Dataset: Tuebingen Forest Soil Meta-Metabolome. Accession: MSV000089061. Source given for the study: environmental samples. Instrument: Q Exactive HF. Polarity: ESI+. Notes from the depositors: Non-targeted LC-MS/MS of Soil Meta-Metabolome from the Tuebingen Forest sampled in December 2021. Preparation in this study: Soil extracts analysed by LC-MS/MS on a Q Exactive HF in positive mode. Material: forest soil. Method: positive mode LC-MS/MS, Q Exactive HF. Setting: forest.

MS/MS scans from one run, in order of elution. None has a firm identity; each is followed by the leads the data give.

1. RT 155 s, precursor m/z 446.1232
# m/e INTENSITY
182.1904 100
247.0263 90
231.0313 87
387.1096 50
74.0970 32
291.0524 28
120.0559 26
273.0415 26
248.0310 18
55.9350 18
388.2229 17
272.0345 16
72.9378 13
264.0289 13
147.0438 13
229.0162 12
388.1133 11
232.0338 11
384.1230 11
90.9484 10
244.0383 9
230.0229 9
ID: Fragments with one fitting formula: 120.0559 C6H6N3+, 74.0970 C4H12N+. Formula candidates: C17H24N3O9S+ 0.14. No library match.

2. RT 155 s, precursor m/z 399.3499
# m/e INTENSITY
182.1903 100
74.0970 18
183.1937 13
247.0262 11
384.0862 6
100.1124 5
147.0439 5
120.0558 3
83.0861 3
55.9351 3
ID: Fragments with one fitting formula: 100.1124 C6H14N+, 74.0970 C4H12N+. No formula scored well. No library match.

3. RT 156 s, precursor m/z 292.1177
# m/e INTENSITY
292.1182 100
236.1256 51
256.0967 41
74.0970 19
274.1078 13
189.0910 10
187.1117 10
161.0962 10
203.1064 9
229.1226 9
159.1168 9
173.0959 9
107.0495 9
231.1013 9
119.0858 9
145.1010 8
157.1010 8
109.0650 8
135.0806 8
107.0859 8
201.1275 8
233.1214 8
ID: Ion formula probably C15H18NO5+.
Assigned peaks: 74.0970: C4H12N+; 107.0495: C7H7O+; 107.0859: C8H11+; 109.0650: C7H9O+; 119.0858: C9H11+; 157.1010: C12H13+; 161.0962: C11H13O+; 173.0959: C12H13O+; 187.1117: C13H15O+; 189.0910: C12H13O2+; 201.1275: C14H17O+; 203.1064: C13H15O2+; 231.1013: C14H15O3+; 256.0967: C15H14NO3+; 274.1078: C15H16NO4+; 292.1182: precursor

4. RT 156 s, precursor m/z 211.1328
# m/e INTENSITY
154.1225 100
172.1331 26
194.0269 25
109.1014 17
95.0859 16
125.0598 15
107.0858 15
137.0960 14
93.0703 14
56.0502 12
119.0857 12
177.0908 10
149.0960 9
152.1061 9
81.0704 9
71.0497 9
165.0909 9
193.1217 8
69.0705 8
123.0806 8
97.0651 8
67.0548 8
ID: C12H19O3+; most likely C12H18O3 as [M+H]+. No structure assigned. Much of the strong signal is not assigned to this ion.

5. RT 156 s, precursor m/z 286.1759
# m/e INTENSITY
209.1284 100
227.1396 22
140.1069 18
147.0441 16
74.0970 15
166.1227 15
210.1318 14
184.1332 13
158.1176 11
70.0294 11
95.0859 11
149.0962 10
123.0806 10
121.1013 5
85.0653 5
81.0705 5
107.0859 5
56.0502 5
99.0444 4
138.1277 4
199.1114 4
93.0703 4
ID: Formula candidates: C13H24N3O4+ 0.54. Top candidate: [M+H]+ of C13H23N3O4. If C13H24N3O4+: assigned ions: 227.1396 C11H19N2O3+, 209.1284 C11H17N2O2+, 184.1332 C10H18NO2+, 166.1227 C10H16NO+, 158.1176 C8H16NO2+, 147.0441 C9H7O2+, 140.1069 C8H14NO+, 138.1277 C9H16N+, 107.0859 C8H11+, 99.0444 C5H7O2+, 95.0859 C7H11+, 85.0653 C5H9O+, 81.0705 C6H9+, 74.0970 C4H12N+, 70.0294 C3H4NO+, 56.0502 C3H6N+. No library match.

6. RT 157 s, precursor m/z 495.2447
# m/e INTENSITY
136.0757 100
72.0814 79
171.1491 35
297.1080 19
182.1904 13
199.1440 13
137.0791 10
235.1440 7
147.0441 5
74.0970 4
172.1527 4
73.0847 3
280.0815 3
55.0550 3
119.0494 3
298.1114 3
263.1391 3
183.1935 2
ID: C23H35N4O8+; most likely C23H34N4O8 as [M+H]+. No structure assigned.
Assigned peaks: 72.0814: C4H10N+; 74.0970: C4H12N+; 136.0757: C8H10NO+; 147.0441: C9H7O2+; 171.1491: C9H19N2O+; 182.1904: C12H24N+; 199.1440: C10H19N2O2+; 235.1440: C13H19N2O2+; 297.1080: C13H17N2O6+
Ranked candidates for C23H34N4O8 [M+H]+: CC(C)C(N)C(=O)NC(C(=O)NC(Cc1ccc(O)cc1)C(=O)NC(CC(=O)O)C(=O)O)C(C)C (in silico) (0.10); something else (0.90)

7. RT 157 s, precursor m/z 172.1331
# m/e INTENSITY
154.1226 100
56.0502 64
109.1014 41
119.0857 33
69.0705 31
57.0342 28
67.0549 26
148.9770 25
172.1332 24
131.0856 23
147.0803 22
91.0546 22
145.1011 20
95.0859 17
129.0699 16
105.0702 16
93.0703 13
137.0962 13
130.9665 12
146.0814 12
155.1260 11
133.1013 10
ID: C9H18NO2+; most likely C9H17NO2 as [M+H]+. No structure assigned.
Assigned peaks: 56.0502: C3H6N+; 57.0342: C3H5O+; 67.0549: C5H7+; 69.0705: C5H9+; 91.0546: C7H7+; 93.0703: C7H9+; 95.0859: C7H11+; 105.0702: C8H9+; 109.1014: C8H13+; 119.0857: C9H11+; 137.0962: C9H13O+; 154.1226: C9H16NO+; 172.1332: precursor

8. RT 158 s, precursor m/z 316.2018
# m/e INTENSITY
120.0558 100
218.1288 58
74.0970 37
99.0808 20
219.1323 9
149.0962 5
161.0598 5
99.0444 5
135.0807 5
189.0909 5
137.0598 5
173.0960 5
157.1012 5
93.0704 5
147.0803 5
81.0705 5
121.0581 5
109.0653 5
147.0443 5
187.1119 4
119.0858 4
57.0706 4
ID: Formula candidates: C18H26N3O2+ 0.72. Top candidate: [M+H]+ of C18H25N3O2. If C18H26N3O2+: fragments: 218.1288 C12H16N3O+, 189.0909 C12H13O2+, 187.1119 C13H15O+, 173.0960 C12H13O+, 161.0598 C10H9O2+, 157.1012 C12H13+, 147.0443 C9H7O2+, 137.0598 C8H9O2+, 120.0558 C6H6N3+, 119.0858 C9H11+, 109.0653 C7H9O+, 99.0808 C6H11O+, 99.0444 C5H7O2+, 93.0704 C7H9+, 81.0705 C6H9+, 74.0970 C4H12N+, 57.0706 C4H9+. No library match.
